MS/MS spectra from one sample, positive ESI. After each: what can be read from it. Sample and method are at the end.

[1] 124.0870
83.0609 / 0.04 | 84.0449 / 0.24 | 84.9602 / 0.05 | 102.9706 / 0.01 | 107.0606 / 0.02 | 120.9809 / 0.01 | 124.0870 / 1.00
Ion formula probably C6H10N3+. It comes off at 5.7 min.

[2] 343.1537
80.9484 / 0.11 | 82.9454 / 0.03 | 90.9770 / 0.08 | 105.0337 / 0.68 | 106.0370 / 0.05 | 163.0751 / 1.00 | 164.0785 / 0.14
[M+H]+ of C20H22O5; best candidate, uncertain: Di(propylene glycol) dibenzoate, CC(COCC(C)OC(=O)c1ccccc1)OC(=O)c1ccccc1. Likely class: Benzene and substituted derivatives. (p = 0.60). It comes off at 5.6 min.
Possible structures for C20H22O5 [M+H]+ (probability): Di(propylene glycol) dibenzoate, CC(COCC(C)OC(=O)c1ccccc1)OC(=O)c1ccccc1: 0.60; 2-(2-benzoyloxypropoxy)propyl benzoate, CC(COC(=O)c1ccccc1)OCC(C)OC(=O)c1ccccc1: 0.11; 3-(3-benzoyloxypropoxy)propyl benzoate, O=C(OCCCOCCCOC(=O)c1ccccc1)c1ccccc1: 0.10; 2-(1-benzoyloxypropan-2-yloxy)propyl benzoate, CC(COC(=O)c1ccccc1)OC(C)COC(=O)c1ccccc1: 0.09; none of these: 0.10
Peak formulas, by exact mass: 105.0337 = C7H5O+; 163.0751 = C10H11O2+

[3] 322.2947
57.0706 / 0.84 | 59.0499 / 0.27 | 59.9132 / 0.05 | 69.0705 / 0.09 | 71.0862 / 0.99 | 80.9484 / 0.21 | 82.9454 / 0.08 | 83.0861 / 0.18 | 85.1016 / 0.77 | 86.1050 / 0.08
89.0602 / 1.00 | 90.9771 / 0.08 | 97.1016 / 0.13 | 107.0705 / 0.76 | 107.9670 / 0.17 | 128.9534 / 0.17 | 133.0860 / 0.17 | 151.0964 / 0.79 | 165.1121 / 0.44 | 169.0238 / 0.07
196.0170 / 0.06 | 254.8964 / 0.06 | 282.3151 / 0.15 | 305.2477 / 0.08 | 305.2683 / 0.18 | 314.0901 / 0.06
Ion C17H40NO4+, likely [M+NH4]+ of C17H36O4; structure open. Likely class: Organooxygen compounds. (p = 0.95). It comes off at 5.7 min.
Possible structures for C17H36O4 [M+NH4]+ (probability): 2-[2-(2-undecoxyethoxy)ethoxy]ethanol, CCCCCCCCCCCOCCOCCOCCO: 0.30; 2-[2-[2-(8-methyldecoxy)ethoxy]ethoxy]ethanol, CCC(C)CCCCCCCOCCOCCOCCO: 0.11; 2-[2-[2-(9-methyldecoxy)ethoxy]ethoxy]ethanol, CC(C)CCCCCCCCOCCOCCOCCO: 0.09; 2-[2-[2-(4-methyldecoxy)ethoxy]ethoxy]ethanol, CCCCCCC(C)CCCOCCOCCOCCO: 0.05; 2-[2-[2-(3-methyldecoxy)ethoxy]ethoxy]ethanol, CCCCCCCC(C)CCOCCOCCOCCO: 0.05; none of these: 0.40
Peak formulas, by exact mass: 57.0706 = C4H9+; 59.0499 = C3H7O+; 69.0705 = C5H9+; 71.0862 = C5H11+; 83.0861 = C6H11+; 85.1016 = C6H13+; 97.1016 = C7H13+; 107.0705 = C4H11O3+; 151.0964 = C6H15O4+; 165.1121 = C7H17O4+; 305.2683 = C17H37O4+

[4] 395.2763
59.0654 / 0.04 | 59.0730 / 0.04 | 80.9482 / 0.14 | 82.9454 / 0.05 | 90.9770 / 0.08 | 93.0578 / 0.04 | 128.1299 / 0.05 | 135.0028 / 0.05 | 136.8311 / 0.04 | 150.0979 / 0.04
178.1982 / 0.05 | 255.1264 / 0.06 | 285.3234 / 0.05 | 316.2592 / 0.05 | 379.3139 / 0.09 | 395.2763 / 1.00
Ion formula C21H40NaO5+; adduct and structure open. This ion alone may not settle the call. It comes off at 5.5 min.

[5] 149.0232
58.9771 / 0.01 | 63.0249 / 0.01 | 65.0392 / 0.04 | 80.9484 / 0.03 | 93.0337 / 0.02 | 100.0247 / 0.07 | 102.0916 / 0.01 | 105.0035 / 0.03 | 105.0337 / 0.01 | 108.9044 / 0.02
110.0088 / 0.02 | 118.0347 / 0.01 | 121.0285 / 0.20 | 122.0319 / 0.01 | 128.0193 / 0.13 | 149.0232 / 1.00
Ion formula C8H5O3+; adduct and structure open. May be an in-source fragment. It comes off at 5.7 min.

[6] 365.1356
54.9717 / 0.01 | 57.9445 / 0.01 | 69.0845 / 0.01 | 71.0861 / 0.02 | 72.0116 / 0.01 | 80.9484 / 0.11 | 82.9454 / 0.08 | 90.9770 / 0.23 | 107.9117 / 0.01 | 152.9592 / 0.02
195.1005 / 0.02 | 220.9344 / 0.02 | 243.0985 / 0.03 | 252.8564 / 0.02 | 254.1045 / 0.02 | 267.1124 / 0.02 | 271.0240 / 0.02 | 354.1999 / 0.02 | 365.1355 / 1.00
Ion formula C20H22NaO5+; adduct and structure open. This ion alone may not settle the call. It comes off at 5.5 min.

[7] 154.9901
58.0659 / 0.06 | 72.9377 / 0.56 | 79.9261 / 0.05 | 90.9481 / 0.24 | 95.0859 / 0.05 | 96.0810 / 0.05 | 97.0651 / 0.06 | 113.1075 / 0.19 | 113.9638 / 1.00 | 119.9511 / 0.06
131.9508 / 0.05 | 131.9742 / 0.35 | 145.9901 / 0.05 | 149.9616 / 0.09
Likely inorganic or metal-containing ion. (p = 0.80). It comes off at 5.6 min.

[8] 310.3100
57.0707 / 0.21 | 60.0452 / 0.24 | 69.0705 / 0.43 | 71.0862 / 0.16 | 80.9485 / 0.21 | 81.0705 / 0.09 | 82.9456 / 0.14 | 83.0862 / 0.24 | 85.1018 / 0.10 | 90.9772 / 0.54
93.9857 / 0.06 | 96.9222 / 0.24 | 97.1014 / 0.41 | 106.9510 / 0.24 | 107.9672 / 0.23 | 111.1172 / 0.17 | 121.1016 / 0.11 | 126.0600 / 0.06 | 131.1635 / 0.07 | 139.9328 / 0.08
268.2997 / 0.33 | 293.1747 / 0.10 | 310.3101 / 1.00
Ion formula C20H40NO+; adduct and structure open. This scan alone may not settle the call. (p = 0.98). It comes off at 5.5 min.
Possible structures for C20H39NO [M+H]+ (probability): N-[(Z)-octadec-9-enyl]acetamide, CCCCCCCCC=CCCCCCCCCNC(C)=O: 0.30; none of these: 0.70
Peak formulas, by exact mass: 57.0707 = C4H9+; 60.0452 = C2H6NO+; 69.0705 = C5H9+; 71.0862 = C5H11+; 81.0705 = C6H9+; 83.0862 = C6H11+; 85.1018 = C6H13+; 97.1014 = C7H13+; 111.1172 = C8H15+; 121.1016 = C9H13+; 268.2997 = C18H38N+; 310.3101 = C20H40NO+ precursor

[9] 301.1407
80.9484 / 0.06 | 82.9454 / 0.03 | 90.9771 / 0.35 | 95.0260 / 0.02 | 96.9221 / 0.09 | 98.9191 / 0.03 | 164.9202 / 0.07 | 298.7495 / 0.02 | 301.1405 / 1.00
Ion formula probably C16H22NaO4+. This scan alone may not settle the call. It comes off at 5.7 min.

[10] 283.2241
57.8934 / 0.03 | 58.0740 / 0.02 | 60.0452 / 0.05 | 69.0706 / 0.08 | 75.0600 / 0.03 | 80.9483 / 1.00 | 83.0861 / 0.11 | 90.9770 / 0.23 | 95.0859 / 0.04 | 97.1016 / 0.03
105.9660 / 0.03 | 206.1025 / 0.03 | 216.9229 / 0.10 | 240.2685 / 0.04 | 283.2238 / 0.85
Ion formula probably C15H32NaO3+. This ion alone may not settle the call. Much of the strong signal is not assigned to this ion. It comes off at 5.7 min.

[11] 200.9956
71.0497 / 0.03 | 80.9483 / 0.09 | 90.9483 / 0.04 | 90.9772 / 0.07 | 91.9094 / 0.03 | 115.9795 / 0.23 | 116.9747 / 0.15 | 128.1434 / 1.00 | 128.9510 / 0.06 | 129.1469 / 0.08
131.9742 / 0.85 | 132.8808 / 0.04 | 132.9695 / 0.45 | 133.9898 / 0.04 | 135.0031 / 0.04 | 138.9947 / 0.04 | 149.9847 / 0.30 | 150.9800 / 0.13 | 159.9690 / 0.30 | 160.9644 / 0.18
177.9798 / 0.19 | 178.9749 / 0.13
Likely inorganic or metal-containing ion. (p = 0.80). It comes off at 5.8 min.

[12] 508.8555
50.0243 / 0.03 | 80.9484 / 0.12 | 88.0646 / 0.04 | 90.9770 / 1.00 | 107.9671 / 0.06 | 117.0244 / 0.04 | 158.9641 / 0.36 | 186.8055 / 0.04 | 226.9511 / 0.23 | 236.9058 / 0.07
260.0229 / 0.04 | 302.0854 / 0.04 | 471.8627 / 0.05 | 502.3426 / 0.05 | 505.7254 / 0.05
Likely inorganic or metal-containing ion. (p = 0.80). It comes off at 5.7 min.

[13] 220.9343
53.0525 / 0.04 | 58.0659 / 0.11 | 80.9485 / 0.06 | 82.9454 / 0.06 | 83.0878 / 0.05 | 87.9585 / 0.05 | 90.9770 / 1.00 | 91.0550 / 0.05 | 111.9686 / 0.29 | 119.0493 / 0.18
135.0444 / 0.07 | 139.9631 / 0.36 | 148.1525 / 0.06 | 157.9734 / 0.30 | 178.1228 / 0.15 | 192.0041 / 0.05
Likely inorganic or metal-containing ion. (p = 0.80). It comes off at 5.6 min.

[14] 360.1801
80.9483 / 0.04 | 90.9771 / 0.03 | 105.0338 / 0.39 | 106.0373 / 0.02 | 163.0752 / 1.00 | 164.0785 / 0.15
[M+NH4]+ of C20H22O5; best candidate, uncertain: Di(propylene glycol) dibenzoate, CC(COCC(C)OC(=O)c1ccccc1)OC(=O)c1ccccc1. Likely class: Benzene and substituted derivatives. (p = 0.63). It comes off at 5.5 min.
Possible structures for C20H22O5 [M+NH4]+ (probability): Di(propylene glycol) dibenzoate, CC(COCC(C)OC(=O)c1ccccc1)OC(=O)c1ccccc1: 0.63; 2-(2-benzoyloxypropoxy)propyl benzoate, CC(COC(=O)c1ccccc1)OCC(C)OC(=O)c1ccccc1: 0.14; 2-(1-benzoyloxypropan-2-yloxy)propyl benzoate, CC(COC(=O)c1ccccc1)OC(C)COC(=O)c1ccccc1: 0.06; 3-(3-benzoyloxypropoxy)propyl benzoate, O=C(OCCCOCCCOC(=O)c1ccccc1)c1ccccc1: 0.04; none of these: 0.13
Peak formulas, by exact mass: 105.0338 = C7H5O+; 163.0752 = C10H11O2+

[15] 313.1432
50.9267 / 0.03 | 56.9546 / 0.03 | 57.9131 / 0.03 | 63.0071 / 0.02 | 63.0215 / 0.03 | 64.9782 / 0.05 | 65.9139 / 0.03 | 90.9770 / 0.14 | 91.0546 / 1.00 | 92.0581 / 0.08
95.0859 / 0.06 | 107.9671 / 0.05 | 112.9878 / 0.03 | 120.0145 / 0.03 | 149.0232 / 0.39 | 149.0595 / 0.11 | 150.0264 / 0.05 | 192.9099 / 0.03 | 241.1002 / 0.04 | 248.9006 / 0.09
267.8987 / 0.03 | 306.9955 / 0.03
Ion C19H21O4+, likely [M+H]+ of C19H20O4; structure open. This scan alone may not settle the call. (p = 0.88). It comes off at 5.7 min.
Possible structures for C19H20O4 [M+H]+ (probability): Neopentyl glycol dibenzoate, CC(C)(COC(=O)c1ccccc1)COC(=O)c1ccccc1: 0.13; Benzyl butyl phthalate, CCCCOC(=O)c1ccccc1C(=O)OCc1ccccc1: 0.10; none of these: 0.77
Peak formulas, by exact mass: 91.0546 = C7H7+; 95.0859 = C7H11+; 149.0232 = C8H5O3+; 149.0595 = C9H9O2+

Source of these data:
Source: Homo sapiens
Acquired on: Q Exactive
Sample: material: blood plasma
Project: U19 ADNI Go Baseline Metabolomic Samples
Tags: plasma
